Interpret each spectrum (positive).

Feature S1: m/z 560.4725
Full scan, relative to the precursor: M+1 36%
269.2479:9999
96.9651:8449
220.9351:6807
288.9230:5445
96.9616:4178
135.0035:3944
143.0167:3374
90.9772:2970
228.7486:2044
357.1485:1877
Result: Not annotated. It comes off at 11.2 min. Energy setting: 27.5.

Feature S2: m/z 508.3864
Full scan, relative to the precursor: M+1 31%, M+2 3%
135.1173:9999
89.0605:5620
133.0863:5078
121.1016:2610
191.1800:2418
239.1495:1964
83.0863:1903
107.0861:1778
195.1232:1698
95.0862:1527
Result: Likely formula C26H50O8 ([M+NH4]+, ion C26H54NO8+). It comes off at 11.3 min. Energy setting: 27.5.
Annotated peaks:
  239.1495 = C10H23O6+
  195.1232 = C8H19O5+
  191.1800 = C14H23+
  133.0863 = C6H13O3+
  107.0861 = C8H11+
  95.0862 = C7H11+
  89.0605 = C4H9O2+
  83.0863 = C6H11+

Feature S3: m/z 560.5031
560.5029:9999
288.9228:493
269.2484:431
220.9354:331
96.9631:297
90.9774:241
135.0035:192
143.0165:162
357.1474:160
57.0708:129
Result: The ion is C34H67NNaO3+. Another ion of the same compound would help confirm this. The spectrum may be mixed. It comes off at 11.2 min. Energy setting: 27.5.

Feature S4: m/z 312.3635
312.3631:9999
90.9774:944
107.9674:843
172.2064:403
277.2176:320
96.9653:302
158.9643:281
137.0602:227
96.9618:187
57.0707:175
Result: Best ion formula, uncertain: C21H46N+. This spectrum alone may not be enough to confirm it. The spectrum may be mixed. It comes off at 11.4 min. Energy setting: 27.5.

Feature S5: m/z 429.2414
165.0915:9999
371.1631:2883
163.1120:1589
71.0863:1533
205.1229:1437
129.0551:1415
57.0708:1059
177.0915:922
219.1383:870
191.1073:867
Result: Tentatively 9'-Carboxy-alpha-chromanol, Cc1c(C)c2c(c(C)c1O)CCC(C)(CCCC(C)CCCC(C)C(=O)O)O2 (C24H38O4, [M+K]+). A better scan would help confirm this. The spectrum may be mixed. It comes off at 11.4 min. Energy setting: 27.5.
Candidates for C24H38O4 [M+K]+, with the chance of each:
  9'-Carboxy-alpha-chromanol, Cc1c(C)c2c(c(C)c1O)CCC(C)(CCCC(C)CCCC(C)C(=O)O)O2: 0.56
  not listed: 0.44
Annotated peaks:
  371.1631 = C20H28KO4+
  219.1383 = C14H19O2+
  205.1229 = C13H17O2+
  191.1073 = C12H15O2+
  177.0915 = C11H13O2+
  165.0915 = C10H13O2+
  163.1120 = C11H15O+
  129.0551 = C6H9O3+
  71.0863 = C5H11+
  57.0708 = C4H9+

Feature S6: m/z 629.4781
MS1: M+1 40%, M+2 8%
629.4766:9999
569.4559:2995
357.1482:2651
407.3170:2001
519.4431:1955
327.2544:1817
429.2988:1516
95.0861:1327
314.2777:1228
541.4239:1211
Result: Best ion formula, uncertain: C37H66NaO6+. Another ion of the same compound would help confirm this. It comes off at 11.3 min. Energy setting: 27.5.
Annotated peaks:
  629.4766 = C37H66NaO6+ precursor
  569.4559 = C35H62NaO4+
  519.4431 = C33H59O4+
  429.2988 = C25H42NaO4+
  407.3170 = C25H43O4+
  327.2544 = C19H35O4+
  95.0861 = C7H11+

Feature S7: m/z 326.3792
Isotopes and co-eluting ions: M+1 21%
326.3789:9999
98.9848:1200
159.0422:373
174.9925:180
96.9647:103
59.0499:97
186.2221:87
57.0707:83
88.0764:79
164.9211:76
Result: Best ion formula, uncertain: C22H48N+. It comes off at 11.4 min. Energy setting: 27.5.

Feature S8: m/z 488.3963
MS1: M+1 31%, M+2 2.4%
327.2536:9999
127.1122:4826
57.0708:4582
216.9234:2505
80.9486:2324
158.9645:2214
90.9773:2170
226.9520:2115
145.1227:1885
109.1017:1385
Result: The ion is C27H54NO6+. It comes off at 11.5 min. Energy setting: 27.5.

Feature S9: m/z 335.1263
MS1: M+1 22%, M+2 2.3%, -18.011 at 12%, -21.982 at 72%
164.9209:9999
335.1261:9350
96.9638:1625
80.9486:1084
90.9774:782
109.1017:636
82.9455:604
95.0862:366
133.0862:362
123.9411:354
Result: The ion is C19H20NaO4+. Another ion of the same compound would help confirm this. Some main peaks are unassigned, so the spectrum may be mixed. It comes off at 11.4 min. Energy setting: 27.5.

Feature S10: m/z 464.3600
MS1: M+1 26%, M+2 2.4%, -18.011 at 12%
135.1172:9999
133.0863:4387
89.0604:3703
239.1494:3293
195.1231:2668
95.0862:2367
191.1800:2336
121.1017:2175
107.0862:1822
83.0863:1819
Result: Best ion formula, uncertain: C24H50NO7+. This spectrum alone may not be enough to confirm it. It comes off at 11.3 min. Energy setting: 27.5.
Candidates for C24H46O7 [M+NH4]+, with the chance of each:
  Tetraethylene glycol di(2-ethylhexanoate), CCCCC(CC)C(=O)OCCOCCOCCOCCOC(=O)C(CC)CCCC: 0.48
  2-[2-[2-(2-octanoyloxyethoxy)ethoxy]ethoxy]ethyl octanoate, CCCCCCCC(=O)OCCOCCOCCOCCOC(=O)CCCCCCC: 0.03
  not listed: 0.49
Annotated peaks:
  239.1494 = C10H23O6+
  195.1231 = C8H19O5+
  191.1800 = C14H23+
  107.0862 = C8H11+
  95.0862 = C7H11+
  83.0863 = C6H11+

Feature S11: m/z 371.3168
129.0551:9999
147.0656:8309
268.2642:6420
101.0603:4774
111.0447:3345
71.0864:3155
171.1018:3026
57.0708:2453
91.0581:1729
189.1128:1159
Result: Tentatively Di(2-ethylhexyl) adipate, CCCCC(CC)COC(=O)CCCCC(=O)OCC(CC)CCCC (C22H42O4, [M+H]+). Likely class: Fatty Acyls. The spectrum may be mixed. It comes off at 11.2 min. Energy setting: 27.5.
Candidates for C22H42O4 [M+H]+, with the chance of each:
  Di(2-ethylhexyl) adipate, CCCCC(CC)COC(=O)CCCCC(=O)OCC(CC)CCCC: 0.67
  Dioctyl adipate, CCCCCCCCOC(=O)CCCCC(=O)OCCCCCCCC: 0.08
  not listed: 0.25
Annotated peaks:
  189.1128 = C9H17O4+
  171.1018 = C9H15O3+
  147.0656 = C6H11O4+
  129.0551 = C6H9O3+
  111.0447 = C6H7O2+
  101.0603 = C5H9O2+
  71.0864 = C5H11+
  57.0708 = C4H9+

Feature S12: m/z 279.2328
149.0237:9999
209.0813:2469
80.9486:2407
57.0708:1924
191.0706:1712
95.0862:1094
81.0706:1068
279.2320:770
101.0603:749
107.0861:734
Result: The ion is C18H31O2+. Another ion of the same compound would help confirm this. Some main peaks are unassigned, so the spectrum may be mixed. The spectrum may be mixed. It comes off at 11.5 min. Energy setting: 27.5.

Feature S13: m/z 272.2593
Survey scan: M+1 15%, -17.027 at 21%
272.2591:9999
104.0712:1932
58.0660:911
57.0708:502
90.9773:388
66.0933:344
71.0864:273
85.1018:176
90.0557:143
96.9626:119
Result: [M+H]+ of C16H33NO2; a weak lead is 2-(Dodecyldimethylammonio)acetate, CCCCCCCCCCCC[N+](C)(C)CC(=O)[O-] or something close to it. Likely class: Carboxylic acids and derivatives. It comes off at 11.4 min. Energy setting: 27.5.
Candidates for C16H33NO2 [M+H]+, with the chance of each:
  2-(Dodecyldimethylammonio)acetate, CCCCCCCCCCCC[N+](C)(C)CC(=O)[O-]: 0.69
  not listed: 0.31
Annotated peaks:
  272.2591 = C16H34NO2+ precursor
  104.0712 = C4H10NO2+
  90.0557 = C3H8NO2+
  85.1018 = C6H13+
  71.0864 = C5H11+
  58.0660 = C3H8N+
  57.0708 = C4H9+

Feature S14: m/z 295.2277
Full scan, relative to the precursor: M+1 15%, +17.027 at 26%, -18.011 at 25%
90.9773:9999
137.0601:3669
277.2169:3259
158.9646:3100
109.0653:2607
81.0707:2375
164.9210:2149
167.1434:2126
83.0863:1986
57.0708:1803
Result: Likely formula C18H30O3 ([M+H]+, ion C18H31O3+). It comes off at 11.3 min. Energy setting: 27.5.
Annotated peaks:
  277.2169 = C18H29O2+
  167.1434 = C11H19O+
  137.0601 = C8H9O2+
  109.0653 = C7H9O+
  83.0863 = C6H11+
  81.0707 = C6H9+
  57.0708 = C4H9+

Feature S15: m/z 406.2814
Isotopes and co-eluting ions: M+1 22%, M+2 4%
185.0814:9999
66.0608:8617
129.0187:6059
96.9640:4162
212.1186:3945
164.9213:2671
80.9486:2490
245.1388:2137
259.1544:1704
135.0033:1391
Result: Likely formula C20H36O7 ([M+NH4]+, ion C20H40NO7+). Some main peaks are unassigned, so the spectrum may be mixed. It comes off at 11.3 min. Energy setting: 27.5.

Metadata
Organism: Homo sapiens
Instrument: Thermo Q Exactive Orbitrap
Clinical group: healthy
Material: adipose tissue
Extract: hexane phase (neutral lipids)
Run details: extraction phase: HEX; chromatography: Reversed phase; Thermo Accucore C18 (150 x 2.1mm,2.6um); sample source: Abdominal WAT
Study: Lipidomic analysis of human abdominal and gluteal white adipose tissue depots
